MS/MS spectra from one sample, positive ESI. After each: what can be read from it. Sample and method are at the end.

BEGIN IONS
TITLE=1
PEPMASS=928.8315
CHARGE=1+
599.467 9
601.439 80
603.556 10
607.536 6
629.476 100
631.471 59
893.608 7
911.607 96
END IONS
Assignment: Tentative composition C59H110NO6+. Some main peaks are unassigned, so the spectrum may be mixed. RT = 24.6 min

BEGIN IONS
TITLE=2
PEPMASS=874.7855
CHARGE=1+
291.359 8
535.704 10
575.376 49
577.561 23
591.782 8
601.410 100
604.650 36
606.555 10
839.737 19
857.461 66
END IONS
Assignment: Tentative composition C55H104NO6+. Some main peaks are unassigned, so the spectrum may be mixed. RT = 24.8 min

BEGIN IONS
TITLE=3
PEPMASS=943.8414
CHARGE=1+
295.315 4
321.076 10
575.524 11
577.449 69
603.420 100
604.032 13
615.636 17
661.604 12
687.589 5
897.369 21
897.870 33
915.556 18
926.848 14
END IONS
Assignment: Tentative composition C59H111N2O6+. Another ion of the same compound would help confirm this. Some main peaks are unassigned, so the spectrum may be mixed. RT = 24.1 min

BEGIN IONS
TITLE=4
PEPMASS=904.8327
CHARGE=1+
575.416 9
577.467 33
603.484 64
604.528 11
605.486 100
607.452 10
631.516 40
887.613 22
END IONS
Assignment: Tentative composition C57H110NO6+. Some main peaks are unassigned, so the spectrum may be mixed. RT = 25.1 min

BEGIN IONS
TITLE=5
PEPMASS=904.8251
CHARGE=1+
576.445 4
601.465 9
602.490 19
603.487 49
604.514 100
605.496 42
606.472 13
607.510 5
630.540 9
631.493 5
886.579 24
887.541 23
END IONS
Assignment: Tentative composition C57H108NO6+. The selected precursor is its M+2 isotope peak. RT = 24.1 min

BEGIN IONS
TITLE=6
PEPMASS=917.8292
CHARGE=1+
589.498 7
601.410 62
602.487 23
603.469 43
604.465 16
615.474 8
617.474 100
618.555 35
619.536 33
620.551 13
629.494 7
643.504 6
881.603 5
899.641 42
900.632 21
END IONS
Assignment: Tentative composition C57H109N2O6+. Another ion of the same compound would help confirm this. Some main peaks are unassigned, so the spectrum may be mixed. RT = 24.7 min

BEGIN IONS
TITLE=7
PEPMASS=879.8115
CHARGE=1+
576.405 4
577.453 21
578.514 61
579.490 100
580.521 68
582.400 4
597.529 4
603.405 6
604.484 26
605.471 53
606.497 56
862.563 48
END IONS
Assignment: Tentative composition C54H107N2O6+. Another ion of the same compound would help confirm this. RT = 24.3 min.
Annotated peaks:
  578.514 C36H68NO4+

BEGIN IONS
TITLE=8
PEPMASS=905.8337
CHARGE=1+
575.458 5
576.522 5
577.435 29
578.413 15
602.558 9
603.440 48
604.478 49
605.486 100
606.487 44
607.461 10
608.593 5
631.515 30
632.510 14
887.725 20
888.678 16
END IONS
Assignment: Tentative composition C57H110NO6+. The selected precursor is its M+1 isotope peak. RT = 24.7 min

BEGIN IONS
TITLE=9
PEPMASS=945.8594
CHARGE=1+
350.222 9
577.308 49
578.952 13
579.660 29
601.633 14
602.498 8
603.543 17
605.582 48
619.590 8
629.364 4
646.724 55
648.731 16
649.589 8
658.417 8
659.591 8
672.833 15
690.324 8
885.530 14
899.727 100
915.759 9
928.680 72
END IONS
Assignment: Tentative composition C59H113N2O6+. Another ion of the same compound would help confirm this. Some main peaks are unassigned, so the spectrum may be mixed. RT = 24.9 min

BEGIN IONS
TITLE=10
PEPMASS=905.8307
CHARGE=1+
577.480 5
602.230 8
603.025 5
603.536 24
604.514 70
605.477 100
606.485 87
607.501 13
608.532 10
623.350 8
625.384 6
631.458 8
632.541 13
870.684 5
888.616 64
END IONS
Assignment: Tentative composition C56H109N2O6+. Another ion of the same compound would help confirm this. RT = 24.2 min.
Annotated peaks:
  577.480 C36H65O5+
  607.501 C36H67N2O5+

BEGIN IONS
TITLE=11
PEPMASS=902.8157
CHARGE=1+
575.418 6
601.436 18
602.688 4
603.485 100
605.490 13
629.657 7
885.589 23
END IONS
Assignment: Tentative composition C57H108NO6+. RT = 24.3 min.
Annotated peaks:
  629.657 C44H85O+

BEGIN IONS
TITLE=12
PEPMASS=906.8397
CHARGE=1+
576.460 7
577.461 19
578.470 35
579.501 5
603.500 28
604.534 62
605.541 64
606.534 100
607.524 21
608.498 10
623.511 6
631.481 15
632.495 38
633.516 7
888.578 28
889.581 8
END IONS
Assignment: Tentative composition C57H110NO6+. The selected precursor is its M+2 isotope peak. RT = 24.8 min

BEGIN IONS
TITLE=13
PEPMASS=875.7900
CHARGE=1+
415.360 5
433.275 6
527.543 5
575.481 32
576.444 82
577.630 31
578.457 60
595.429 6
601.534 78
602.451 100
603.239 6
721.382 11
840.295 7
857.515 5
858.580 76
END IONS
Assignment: Tentative composition C55H104NO6+. The selected precursor is its M+1 isotope peak. RT = 24.4 min

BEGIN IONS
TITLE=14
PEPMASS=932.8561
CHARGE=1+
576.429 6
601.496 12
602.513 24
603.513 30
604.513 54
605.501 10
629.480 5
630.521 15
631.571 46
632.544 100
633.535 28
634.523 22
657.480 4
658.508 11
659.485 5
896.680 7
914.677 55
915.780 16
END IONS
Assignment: Tentative composition C59H114NO6+. Some main peaks are unassigned, so the spectrum may be mixed. RT = 24.9 min

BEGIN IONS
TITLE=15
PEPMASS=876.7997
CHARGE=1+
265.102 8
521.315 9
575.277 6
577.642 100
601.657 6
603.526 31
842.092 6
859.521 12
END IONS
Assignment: Tentative composition C55H106NO6+. RT = 25.1 min

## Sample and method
Sample origin: Mus musculus
Mass spectrometer: LTQ-FT Thermo Scientific
Study design: Lipid droplets were isolated from hepatocytes of mice that were fed normal chow, fasted, or fed a high-fat diet. Lipidomic profiles of triacylglycerols and phospholipids were compared to see how nutritional stress changes the lipid droplet lipidome.
Material: hepatocyte lipid droplets
Genotype: wild type
Treatment: fasted, normal chow diet
Method: TG positive mode LC-MS, LTQ ion trap
Study: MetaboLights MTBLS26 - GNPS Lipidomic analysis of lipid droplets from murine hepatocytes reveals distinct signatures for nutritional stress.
Tags: murine
